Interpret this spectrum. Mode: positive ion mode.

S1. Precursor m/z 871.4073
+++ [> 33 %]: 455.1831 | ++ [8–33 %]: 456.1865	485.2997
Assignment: Best ion formula, uncertain: C44H64NaO16+. (p = 0.84). Elutes at 13.1 min.
Peak assignments: 455.1831: C27H28NaO5+

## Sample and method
Acquired on: Q-Exactive plus
Sample: material: NIH standard mixture; method: MS1 resolution 17K, TOP8; run type: standard; dose: concentration level 1
Study: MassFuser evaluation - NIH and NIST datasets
